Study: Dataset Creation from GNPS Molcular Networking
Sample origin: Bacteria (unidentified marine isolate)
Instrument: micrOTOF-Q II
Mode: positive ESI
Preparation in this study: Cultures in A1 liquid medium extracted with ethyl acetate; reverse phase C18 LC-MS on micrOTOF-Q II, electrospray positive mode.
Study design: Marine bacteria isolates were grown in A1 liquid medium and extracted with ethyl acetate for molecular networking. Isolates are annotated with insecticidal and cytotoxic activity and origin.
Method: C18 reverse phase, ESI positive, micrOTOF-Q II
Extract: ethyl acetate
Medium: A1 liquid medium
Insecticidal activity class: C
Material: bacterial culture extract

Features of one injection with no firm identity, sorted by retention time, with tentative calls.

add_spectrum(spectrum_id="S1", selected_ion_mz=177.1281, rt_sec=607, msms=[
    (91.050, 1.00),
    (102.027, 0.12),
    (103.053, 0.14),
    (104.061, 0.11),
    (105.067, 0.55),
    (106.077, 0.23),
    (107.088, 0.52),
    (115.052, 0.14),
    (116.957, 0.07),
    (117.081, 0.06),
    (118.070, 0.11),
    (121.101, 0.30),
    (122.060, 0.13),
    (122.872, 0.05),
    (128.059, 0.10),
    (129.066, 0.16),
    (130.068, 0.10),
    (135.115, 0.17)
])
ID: Likely formula C12H16O ([M+H]+, ion C12H17O+). Much of the strong signal is not assigned to this ion.

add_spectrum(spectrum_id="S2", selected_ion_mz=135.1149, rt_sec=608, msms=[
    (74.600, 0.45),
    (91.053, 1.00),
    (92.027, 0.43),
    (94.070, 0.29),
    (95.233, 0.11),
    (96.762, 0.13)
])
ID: Best ion formula, uncertain: C8H16Na+. Much of the strong signal is not assigned to this ion.

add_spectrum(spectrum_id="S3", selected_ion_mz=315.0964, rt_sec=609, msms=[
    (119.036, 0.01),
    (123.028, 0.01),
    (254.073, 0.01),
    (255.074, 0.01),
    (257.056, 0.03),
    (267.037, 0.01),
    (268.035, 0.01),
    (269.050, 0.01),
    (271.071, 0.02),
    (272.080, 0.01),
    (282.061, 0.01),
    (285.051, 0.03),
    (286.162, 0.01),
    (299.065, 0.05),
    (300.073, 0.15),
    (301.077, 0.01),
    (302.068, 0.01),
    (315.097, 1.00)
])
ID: Tentative formulas, best first: C16H15N2O5+ 0.41. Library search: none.

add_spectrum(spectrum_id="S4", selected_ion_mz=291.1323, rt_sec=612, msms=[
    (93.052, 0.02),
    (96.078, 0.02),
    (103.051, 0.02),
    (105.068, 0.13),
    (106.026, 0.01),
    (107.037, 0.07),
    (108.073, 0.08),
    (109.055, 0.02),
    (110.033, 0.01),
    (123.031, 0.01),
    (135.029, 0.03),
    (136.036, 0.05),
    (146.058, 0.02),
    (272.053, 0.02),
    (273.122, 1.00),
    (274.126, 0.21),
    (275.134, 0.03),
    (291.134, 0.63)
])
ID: Neutral losses: H2O to 273.122. Tentative formulas, best first: C13H20N2NaO4+ 0.10. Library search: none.

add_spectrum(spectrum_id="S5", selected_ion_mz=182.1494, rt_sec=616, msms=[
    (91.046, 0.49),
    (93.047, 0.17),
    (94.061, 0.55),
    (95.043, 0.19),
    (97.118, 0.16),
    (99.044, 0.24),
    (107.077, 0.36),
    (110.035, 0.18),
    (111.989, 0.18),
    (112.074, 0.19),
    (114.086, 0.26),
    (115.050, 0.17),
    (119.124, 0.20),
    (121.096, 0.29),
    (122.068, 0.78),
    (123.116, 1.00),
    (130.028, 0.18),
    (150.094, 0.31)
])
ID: Neutral losses: C5H8 to 114.086. No confident formula. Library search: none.

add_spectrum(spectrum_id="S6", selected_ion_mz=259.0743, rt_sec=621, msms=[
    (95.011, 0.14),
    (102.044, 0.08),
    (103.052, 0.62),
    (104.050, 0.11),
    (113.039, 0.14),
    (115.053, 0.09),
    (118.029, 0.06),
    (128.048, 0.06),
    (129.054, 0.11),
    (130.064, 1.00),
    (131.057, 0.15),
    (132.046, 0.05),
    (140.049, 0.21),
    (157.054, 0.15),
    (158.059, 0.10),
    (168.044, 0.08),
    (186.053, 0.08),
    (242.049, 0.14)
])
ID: Tentative formulas, best first: C10H15N2O4S+ 0.75. Top candidate: [M+H]+ of C10H14N2O4S. Under C10H15N2O4S+: peaks explained: 242.049 C10H12NO4S+, 158.059 C10H8NO+, 140.049 C10H6N+, 130.064 C9H8N+, 129.054 C6H9O3+, 128.048 C9H6N+, 118.029 C7H4NO+, 115.053 C9H7+, 113.039 C9H5+, 104.050 C7H6N+, 103.052 C8H7+, 95.011 C5H3O2+. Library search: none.

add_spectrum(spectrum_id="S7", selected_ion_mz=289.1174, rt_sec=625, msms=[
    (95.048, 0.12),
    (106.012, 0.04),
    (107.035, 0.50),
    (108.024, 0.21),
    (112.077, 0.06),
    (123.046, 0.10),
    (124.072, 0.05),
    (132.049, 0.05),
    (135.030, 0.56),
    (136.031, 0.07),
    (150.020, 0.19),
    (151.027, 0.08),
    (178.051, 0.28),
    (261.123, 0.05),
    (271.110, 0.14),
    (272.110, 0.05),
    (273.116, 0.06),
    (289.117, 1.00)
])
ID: Likely formula C15H16N2O4 ([M+H]+, ion C15H17N2O4+). A better scan would help confirm this.
Assigned peaks: m/z 289.117 C15H17N2O4+ precursor | m/z 261.123 C14H17N2O3+ loss of CO | m/z 178.051 C9H8NO3+ loss of C6H9NO | m/z 107.035 C3H7O4+ loss of C12H10N2 | m/z 106.012 C2H4NO4+ loss of C13H13N | m/z 95.048 C6H7O+ loss of C9H10N2O3
Structure candidates for C15H16N2O4 [M+H]+, most likely first: Oxotomaymycin, CC=C1CC2C(O)=Nc3cc(O)c(OC)cc3C(=O)N2C1: 30% | CC=C1CC2C(=O)Nc3c(ccc(OC)c3O)C(=O)N2C1: 14% | Limazepine A, CCC1=CN2C(=O)c3ccc(OC)c(O)c3N=C(O)C2C1: 6% | none of these: 50%

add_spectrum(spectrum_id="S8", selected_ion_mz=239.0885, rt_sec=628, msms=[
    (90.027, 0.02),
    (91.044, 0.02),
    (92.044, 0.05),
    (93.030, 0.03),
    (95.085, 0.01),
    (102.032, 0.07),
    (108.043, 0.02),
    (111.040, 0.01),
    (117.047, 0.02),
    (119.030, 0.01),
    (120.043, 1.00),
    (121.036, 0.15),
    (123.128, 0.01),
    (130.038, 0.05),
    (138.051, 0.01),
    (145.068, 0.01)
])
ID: No confident formula. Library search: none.

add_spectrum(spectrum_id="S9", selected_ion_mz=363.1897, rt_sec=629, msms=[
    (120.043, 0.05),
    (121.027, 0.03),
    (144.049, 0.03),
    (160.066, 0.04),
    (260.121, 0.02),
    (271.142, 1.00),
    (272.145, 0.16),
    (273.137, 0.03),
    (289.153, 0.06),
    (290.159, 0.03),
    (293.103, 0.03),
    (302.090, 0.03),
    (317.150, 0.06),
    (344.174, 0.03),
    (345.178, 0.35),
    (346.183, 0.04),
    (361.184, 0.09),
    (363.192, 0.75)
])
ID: Neutral losses: H2O to 345.178. Tentative formulas, best first: C19H27N2O5+ 0.49. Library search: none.

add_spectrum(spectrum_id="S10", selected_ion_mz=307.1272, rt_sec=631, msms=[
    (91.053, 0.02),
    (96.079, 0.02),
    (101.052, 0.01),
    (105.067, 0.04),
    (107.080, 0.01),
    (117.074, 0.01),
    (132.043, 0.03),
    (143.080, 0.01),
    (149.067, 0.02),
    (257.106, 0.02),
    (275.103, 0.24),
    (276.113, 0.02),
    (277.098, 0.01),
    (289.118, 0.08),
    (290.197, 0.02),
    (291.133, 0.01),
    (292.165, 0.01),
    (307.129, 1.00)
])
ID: Tentative formulas, best first: C15H19N2O5+ 0.46. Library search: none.

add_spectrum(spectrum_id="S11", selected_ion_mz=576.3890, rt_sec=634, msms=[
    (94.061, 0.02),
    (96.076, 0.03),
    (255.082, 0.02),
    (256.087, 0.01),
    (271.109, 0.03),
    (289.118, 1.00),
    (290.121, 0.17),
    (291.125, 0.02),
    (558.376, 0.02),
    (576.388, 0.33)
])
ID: Tentative formulas, best first: C31H55NNaO7+ 0.53; C28H54N3O9+ 0.08. Top candidate: [M+Na]+ of C31H55NO7. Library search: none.

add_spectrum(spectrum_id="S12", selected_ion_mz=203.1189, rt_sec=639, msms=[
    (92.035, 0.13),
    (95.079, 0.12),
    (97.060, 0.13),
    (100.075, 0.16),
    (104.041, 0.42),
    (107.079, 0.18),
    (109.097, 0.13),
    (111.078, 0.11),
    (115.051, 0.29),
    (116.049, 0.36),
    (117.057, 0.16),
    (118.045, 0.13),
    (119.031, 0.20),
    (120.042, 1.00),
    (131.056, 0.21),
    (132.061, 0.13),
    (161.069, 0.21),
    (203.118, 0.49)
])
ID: Best ion formula, uncertain: C12H15N2O+. A better scan would help confirm this. Much of the strong signal is not assigned to this ion.

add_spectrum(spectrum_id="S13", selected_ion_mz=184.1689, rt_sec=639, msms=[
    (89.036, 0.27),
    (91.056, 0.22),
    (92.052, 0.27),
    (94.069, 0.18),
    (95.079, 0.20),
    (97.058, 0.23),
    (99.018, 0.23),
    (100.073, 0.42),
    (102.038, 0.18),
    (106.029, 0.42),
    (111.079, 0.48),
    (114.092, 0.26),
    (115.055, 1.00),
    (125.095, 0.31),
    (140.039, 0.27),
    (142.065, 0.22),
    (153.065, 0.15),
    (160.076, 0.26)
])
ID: Neutral losses: C3H9N to 125.095. By mass alone: 114.092 C6H12NO+. No confident formula. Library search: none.

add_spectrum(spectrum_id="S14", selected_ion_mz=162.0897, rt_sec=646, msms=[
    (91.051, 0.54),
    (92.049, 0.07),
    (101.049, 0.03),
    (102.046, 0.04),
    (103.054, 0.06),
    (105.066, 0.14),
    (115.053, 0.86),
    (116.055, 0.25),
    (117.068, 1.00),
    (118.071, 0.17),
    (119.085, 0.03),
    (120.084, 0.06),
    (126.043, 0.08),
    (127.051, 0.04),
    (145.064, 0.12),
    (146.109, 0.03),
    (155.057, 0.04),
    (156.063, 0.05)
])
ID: Best ion formula, uncertain: C10H12NO+.
Assigned peaks: m/z 145.064 C10H9O+ loss of NH3 | m/z 117.068 C9H9+ loss of CH3NO | m/z 115.053 C9H7+ loss of CH5NO | m/z 103.054 C8H7+ loss of C2H5NO | m/z 92.049 C6H6N+ loss of C4H6O

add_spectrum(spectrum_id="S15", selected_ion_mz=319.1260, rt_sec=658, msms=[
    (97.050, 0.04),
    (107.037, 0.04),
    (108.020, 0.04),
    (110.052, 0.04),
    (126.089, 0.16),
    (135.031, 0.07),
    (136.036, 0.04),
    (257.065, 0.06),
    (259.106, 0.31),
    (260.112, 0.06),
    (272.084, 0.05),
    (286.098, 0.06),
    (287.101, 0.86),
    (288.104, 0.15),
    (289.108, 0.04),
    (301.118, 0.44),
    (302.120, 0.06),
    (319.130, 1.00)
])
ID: Neutral losses: CH4O to 287.101, C2H4O2 to 259.106. No confident formula. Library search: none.

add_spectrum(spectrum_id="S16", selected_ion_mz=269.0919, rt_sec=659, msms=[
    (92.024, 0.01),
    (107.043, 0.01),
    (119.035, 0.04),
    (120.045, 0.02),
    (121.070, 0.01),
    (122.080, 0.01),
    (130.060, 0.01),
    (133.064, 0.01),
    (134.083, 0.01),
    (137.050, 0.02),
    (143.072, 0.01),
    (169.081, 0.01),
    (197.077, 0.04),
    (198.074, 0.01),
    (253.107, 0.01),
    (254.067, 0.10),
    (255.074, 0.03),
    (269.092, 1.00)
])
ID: Likely formula C15H12N2O3 ([M+H]+, ion C15H13N2O3+).
Assigned peaks: m/z 269.092 C15H13N2O3+ precursor | m/z 255.074 C14H11N2O3+ loss of CH2 | m/z 133.064 C9H9O+ loss of C6H4N2O2 | m/z 120.045 C7H6NO+ loss of C8H7NO2
Structure candidates for C15H12N2O3 [M+H]+, most likely first: 2-(4-hydroxy-3-methoxyphenyl)-3H-quinazolin-4-one, COc1cc(-c2nc3ccccc3c(=O)[nH]2)ccc1O: 13% | 2-(2-hydroxy-3-methoxyphenyl)-3H-quinazolin-4-one, COc1cccc(-c2nc3ccccc3c(=O)[nH]2)c1O: 12% | none of these: 75%

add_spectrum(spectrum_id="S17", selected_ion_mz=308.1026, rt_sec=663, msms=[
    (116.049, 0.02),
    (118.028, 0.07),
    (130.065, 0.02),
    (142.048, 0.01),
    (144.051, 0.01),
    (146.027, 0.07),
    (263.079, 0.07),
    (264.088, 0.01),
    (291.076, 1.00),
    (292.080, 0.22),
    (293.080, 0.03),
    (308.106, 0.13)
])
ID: Neutral losses: NH3 to 291.076. Tentative formulas, best first: C17H14N3O3+ 0.79. Under C17H14N3O3+: main product ions: 291.076 C17H11N2O3+, 263.079 C16H11N2O2+, 118.028 C7H4NO+. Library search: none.

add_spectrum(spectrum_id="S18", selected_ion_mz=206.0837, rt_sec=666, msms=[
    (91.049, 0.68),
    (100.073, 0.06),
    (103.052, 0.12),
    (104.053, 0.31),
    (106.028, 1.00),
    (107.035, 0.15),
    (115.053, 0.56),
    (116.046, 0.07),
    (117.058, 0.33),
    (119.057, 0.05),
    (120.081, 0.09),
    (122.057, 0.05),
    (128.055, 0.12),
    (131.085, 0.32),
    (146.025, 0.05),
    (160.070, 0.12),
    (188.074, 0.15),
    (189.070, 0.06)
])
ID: Best ion formula, uncertain: C11H12NO3+. Another ion of the same compound would help confirm this.
Assigned peaks: m/z 131.085 C10H11+ loss of CHNO3 | m/z 120.081 C8H10N+ loss of C3H2O3 | m/z 115.053 C9H7+ loss of C2H5NO3 | m/z 106.028 C6H4NO+ loss of C5H8O2 | m/z 103.052 C8H7+ loss of C3H5NO3

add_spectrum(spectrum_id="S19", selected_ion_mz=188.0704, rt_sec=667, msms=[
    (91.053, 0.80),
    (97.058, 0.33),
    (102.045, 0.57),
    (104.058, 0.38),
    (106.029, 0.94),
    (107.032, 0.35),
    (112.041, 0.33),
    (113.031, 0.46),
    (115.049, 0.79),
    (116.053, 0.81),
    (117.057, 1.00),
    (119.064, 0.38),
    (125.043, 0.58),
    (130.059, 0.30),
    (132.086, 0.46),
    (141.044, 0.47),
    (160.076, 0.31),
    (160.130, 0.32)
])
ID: Best ion formula, uncertain: C11H10NO2+. Much of the strong signal is not assigned to this ion.

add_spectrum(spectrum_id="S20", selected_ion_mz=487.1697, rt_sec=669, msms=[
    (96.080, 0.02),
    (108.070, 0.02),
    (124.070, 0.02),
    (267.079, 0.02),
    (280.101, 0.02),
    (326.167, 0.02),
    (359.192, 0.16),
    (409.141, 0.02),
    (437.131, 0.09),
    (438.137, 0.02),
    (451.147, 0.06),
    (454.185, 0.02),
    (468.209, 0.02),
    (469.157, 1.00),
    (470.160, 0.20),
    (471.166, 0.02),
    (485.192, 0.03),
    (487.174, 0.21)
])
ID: Neutral losses: H2O to 469.157. Tentative formulas, best first: C19H27N4O11+ 0.10. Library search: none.

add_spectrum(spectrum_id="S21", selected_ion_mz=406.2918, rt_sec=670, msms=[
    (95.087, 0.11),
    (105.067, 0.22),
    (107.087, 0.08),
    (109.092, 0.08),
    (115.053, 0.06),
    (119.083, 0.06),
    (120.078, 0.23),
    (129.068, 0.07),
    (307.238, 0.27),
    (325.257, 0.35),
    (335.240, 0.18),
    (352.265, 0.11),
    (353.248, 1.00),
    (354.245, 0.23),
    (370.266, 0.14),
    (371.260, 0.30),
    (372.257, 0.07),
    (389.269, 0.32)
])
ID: Best ion formula, uncertain: C24H40NO4+.
Assigned peaks: m/z 389.269 C24H37O4+ loss of NH3 | m/z 371.260 C24H35O3+ loss of H2O + NH3 | m/z 354.245 C23H32NO2+ loss of CH8O2 | m/z 353.248 C24H33O2+ loss of 2 H2O + NH3 | m/z 352.265 C24H34NO+ loss of 3 H2O | m/z 307.238 C23H31+ loss of CH9NO4 | m/z 129.068 C10H9+ | m/z 119.083 C9H11+ | m/z 115.053 C9H7+ | m/z 107.087 C8H11+ | m/z 95.087 C7H11+
Structure candidates for C24H36O4 [M+NH4]+, most likely first: 3,12-Diketocholanic acid, CC(CCC(=O)O)C1CCC2C3CCC4CC(=O)CCC4(C)C3CC(=O)C12C: 24% | 3alpha-Hydroxy-12-oxo-5beta-chol-6-en-24-oic Acid, CC(CCC(=O)O)C1CCC2C3C=CC4CC(O)CCC4(C)C3CC(=O)C12C: 4% | C=C1C(=O)OCC1C1CCC2(O)C3CCC4CC(O)CCC4(C)C3CCC12C: 4% | none of these: 68%

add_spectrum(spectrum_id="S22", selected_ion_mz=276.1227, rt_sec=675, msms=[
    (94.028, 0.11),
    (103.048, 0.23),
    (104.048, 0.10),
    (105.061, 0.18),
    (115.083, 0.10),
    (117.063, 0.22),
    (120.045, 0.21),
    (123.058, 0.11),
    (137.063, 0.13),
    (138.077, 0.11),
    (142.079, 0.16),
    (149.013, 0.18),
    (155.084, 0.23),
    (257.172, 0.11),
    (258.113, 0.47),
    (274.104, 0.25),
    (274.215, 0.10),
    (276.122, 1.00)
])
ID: Best ion formula, uncertain: C15H18NO4+.

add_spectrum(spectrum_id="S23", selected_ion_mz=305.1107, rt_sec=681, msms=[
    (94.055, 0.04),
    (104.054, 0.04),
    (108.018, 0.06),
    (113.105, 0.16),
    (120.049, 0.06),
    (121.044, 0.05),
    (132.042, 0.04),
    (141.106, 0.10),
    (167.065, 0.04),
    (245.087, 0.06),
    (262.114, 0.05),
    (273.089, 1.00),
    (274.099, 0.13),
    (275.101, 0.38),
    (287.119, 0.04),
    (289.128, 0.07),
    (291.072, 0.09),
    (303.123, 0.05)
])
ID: Neutral losses: CH2O to 275.101. By mass alone: 113.105 C6H13N2+. No confident formula. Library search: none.

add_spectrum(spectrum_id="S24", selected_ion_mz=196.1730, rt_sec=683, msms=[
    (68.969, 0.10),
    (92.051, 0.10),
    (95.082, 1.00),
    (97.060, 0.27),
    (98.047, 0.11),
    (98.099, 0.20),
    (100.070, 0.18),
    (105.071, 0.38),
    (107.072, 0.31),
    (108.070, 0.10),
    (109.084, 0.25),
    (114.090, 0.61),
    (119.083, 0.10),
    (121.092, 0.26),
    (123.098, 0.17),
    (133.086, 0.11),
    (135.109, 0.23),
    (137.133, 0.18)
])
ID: No confident formula. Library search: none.

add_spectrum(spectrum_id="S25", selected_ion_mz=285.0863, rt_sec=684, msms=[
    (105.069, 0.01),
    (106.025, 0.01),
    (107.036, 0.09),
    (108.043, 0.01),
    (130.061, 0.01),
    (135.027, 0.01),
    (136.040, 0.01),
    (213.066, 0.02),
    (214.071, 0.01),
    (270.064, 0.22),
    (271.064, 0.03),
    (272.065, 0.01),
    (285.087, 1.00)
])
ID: Tentative formulas, best first: C15H13N2O4+ 0.42. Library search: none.
